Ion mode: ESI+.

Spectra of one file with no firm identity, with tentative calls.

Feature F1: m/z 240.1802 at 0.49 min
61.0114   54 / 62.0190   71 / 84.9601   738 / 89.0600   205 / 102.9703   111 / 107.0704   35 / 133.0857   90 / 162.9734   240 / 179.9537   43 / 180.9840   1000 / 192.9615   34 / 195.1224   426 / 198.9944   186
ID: Ion formula probably C10H26NO5+. The call may need more than this one scan. Much of the strong signal is not assigned to this ion.

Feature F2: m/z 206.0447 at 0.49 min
78.0139   17 / 178.0499   1000 C9H8NO3+ / 206.0448   872 C10H8NO4+ (precursor)
ID: C10H8NO4+; most likely C10H7NO4 as [M+H]+. No structure assigned. Estimated probability 0.78.
Chance of each structure for C10H7NO4 [M+H]+: xanthurenic acid, O=C(O)c1cc(O)c2cccc(O)c2n1 0.41; 8,9-dihydro-7H-furo[3,4-g]indolizine-1,3,5-trione, O=C1OC(=O)c2c1cc(=O)n1c2CCC1 0.04; something else 0.55

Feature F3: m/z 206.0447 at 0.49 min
78.0139   21 / 128.1432   10 / 178.0498   1000 C9H8NO3+ / 206.0447   828 C10H8NO4+ (precursor)
ID: C10H8NO4+; most likely C10H7NO4 as [M+H]+. No structure assigned. Estimated probability 0.78.
Chance of each structure for C10H7NO4 [M+H]+: xanthurenic acid, O=C(O)c1cc(O)c2cccc(O)c2n1 0.41; 8,9-dihydro-7H-furo[3,4-g]indolizine-1,3,5-trione, O=C1OC(=O)c2c1cc(=O)n1c2CCC1 0.04; something else 0.55

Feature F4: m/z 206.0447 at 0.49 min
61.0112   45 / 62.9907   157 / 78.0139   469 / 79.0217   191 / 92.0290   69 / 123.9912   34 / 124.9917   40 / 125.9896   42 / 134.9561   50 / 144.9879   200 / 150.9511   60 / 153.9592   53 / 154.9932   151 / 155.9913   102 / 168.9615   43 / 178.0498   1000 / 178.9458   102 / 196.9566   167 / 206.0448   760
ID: C10H8NO4+; most likely C10H7NO4 as [M+H]+. No structure assigned.

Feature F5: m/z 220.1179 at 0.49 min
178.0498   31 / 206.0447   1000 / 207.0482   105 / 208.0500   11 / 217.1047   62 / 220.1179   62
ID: Ion formula probably C9H18NO5+. Much of the strong signal is not assigned to this ion.

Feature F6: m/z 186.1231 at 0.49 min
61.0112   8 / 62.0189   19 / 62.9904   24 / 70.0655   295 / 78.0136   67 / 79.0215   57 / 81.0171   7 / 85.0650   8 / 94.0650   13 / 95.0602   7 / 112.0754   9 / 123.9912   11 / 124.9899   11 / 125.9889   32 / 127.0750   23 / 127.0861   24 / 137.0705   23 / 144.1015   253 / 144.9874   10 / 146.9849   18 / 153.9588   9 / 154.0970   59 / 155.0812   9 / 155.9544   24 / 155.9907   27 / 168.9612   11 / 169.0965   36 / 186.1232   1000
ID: Losses from the precursor: NH3 to 169.0965, CH4O to 154.0970. Candidate ion formulas, none certain: C8H16N3O2+, score 0.52. Top candidate: [M+H]+ of C8H15N3O2. If C8H16N3O2+: assigned ions: 169.0965 C8H13N2O2+, 154.0970 C7H12N3O+, 144.1015 C7H14NO2+, 137.0705 C7H9N2O+, 127.0861 C6H11N2O+, 127.0750 C7H11O2+, 94.0650 C6H8N+, 70.0655 C4H8N+. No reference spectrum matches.

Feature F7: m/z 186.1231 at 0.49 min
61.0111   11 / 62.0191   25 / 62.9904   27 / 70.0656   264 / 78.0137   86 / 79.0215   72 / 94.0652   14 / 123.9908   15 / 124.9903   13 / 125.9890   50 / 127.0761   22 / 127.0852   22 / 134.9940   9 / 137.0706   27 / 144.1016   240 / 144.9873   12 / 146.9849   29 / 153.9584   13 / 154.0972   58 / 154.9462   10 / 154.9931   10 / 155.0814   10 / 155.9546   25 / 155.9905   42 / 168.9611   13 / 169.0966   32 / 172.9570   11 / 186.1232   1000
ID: Losses from the precursor: NH3 to 169.0966, CH4O to 154.0972. Small ions: 154.0972 C7H12N3O+, 144.1016 C7H14NO2+, 94.0652 C6H8N+, 70.0656 C4H8N+. No confident formula. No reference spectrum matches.

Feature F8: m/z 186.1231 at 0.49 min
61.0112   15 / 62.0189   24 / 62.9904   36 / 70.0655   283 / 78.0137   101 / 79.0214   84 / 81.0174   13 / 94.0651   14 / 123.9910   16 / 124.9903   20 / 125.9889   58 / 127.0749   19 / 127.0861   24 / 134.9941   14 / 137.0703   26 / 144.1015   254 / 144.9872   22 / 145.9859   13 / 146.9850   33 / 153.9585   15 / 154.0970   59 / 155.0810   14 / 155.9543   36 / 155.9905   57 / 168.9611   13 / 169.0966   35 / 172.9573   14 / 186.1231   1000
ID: Losses from the precursor: NH3 to 169.0966, CH4O to 154.0970. Small ions: 154.0970 C7H12N3O+, 144.1015 C7H14NO2+, 127.0861 C6H11N2O+, 127.0749 C7H11O2+, 70.0655 C4H8N+. No confident formula. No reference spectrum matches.

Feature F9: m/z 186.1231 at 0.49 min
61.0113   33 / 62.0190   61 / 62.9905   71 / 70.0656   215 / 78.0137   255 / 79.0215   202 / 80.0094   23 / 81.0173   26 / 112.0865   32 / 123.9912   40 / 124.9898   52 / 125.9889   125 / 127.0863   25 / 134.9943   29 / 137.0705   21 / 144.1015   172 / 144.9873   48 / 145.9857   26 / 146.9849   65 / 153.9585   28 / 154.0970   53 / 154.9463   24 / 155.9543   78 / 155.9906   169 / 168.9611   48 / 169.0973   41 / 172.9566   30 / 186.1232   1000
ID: Losses from the precursor: NH3 to 169.0973, CH4O to 154.0970. Small ions: 169.0973 C8H13N2O2+, 154.0970 C7H12N3O+, 144.1015 C7H14NO2+, 127.0863 C6H11N2O+, 112.0865 C5H10N3+, 70.0656 C4H8N+. No confident formula. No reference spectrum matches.

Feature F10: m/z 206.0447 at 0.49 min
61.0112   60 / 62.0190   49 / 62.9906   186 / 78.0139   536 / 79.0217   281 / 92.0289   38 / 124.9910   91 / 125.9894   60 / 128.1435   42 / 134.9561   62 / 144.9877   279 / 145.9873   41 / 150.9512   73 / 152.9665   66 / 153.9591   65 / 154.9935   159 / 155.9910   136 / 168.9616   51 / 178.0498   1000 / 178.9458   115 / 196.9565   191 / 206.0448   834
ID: C10H8NO4+; most likely C10H7NO4 as [M+H]+. No structure assigned. Much of the strong signal is not assigned to this ion.

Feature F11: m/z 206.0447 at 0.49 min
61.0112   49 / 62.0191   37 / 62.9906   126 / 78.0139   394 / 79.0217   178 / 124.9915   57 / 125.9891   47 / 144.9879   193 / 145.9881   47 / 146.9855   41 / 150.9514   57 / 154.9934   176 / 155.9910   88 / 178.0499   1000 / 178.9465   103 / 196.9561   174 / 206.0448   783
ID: C10H8NO4+; most likely C10H7NO4 as [M+H]+. No structure assigned.

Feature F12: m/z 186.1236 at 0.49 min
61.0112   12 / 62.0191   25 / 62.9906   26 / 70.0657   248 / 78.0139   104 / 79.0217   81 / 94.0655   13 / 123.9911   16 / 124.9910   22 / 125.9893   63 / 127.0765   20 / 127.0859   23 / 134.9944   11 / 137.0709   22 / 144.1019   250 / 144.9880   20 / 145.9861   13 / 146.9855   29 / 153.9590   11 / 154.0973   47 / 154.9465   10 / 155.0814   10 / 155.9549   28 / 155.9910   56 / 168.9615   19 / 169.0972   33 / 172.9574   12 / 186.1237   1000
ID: Losses from the precursor: NH3 to 169.0972, CH4O to 154.0973. Small ions: 169.0972 C8H13N2O2+, 154.0973 C7H12N3O+, 144.1019 C7H14NO2+, 94.0655 C6H8N+. No confident formula. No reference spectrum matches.

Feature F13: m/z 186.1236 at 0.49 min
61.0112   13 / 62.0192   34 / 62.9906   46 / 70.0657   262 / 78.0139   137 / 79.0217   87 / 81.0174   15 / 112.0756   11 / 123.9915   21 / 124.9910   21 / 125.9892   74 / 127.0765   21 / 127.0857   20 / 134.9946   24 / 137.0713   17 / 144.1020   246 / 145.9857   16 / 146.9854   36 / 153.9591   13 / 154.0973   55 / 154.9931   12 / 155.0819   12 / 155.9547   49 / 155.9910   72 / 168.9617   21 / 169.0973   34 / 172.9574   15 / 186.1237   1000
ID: Losses from the precursor: NH3 to 169.0973, CH4O to 154.0973. Small ions: 169.0973 C8H13N2O2+, 154.0973 C7H12N3O+, 144.1020 C7H14NO2+. No confident formula. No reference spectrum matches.

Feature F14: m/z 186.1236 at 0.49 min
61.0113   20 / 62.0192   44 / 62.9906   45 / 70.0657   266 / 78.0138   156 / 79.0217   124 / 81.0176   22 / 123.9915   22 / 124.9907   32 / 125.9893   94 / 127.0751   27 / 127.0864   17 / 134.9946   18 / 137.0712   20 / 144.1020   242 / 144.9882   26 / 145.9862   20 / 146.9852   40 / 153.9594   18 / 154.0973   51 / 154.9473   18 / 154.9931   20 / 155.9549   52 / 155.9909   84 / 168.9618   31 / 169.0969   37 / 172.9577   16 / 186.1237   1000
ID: Losses from the precursor: NH3 to 169.0969, CH4O to 154.0973. Small ions: 169.0969 C8H13N2O2+, 154.0973 C7H12N3O+, 144.1020 C7H14NO2+, 127.0864 C6H11N2O+, 127.0751 C7H11O2+. No confident formula. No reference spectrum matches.

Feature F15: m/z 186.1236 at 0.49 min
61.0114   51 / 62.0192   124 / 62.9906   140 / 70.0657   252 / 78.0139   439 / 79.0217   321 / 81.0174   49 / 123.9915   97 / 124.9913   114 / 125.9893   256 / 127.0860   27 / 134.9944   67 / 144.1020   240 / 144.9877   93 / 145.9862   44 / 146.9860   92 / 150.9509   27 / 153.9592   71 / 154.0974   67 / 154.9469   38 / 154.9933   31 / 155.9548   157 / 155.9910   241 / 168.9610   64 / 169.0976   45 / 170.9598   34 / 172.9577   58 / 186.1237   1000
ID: Losses from the precursor: NH3 to 169.0976, CH4O to 154.0974. Small ions: 169.0976 C8H13N2O2+, 154.0974 C7H12N3O+, 144.1020 C7H14NO2+. No confident formula. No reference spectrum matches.

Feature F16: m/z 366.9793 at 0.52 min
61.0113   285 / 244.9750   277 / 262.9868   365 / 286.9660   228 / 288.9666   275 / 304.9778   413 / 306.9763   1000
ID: Likely inorganic or metal-containing ion. Estimated probability 0.65.

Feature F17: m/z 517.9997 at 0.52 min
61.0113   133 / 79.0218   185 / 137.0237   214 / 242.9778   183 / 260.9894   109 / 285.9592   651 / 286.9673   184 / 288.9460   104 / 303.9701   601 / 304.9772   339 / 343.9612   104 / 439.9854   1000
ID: Likely inorganic or metal-containing ion. Estimated probability 0.80.

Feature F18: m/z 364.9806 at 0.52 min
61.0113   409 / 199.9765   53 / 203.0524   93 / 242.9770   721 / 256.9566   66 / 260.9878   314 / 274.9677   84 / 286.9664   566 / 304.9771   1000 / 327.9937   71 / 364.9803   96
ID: Likely inorganic or metal-containing ion. Estimated probability 0.80.

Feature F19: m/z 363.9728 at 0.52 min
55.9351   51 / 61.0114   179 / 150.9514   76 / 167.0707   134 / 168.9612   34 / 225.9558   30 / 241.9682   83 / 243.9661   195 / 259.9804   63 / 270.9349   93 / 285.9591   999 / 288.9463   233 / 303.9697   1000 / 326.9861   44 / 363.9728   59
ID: Likely inorganic or metal-containing ion. Estimated probability 0.80.
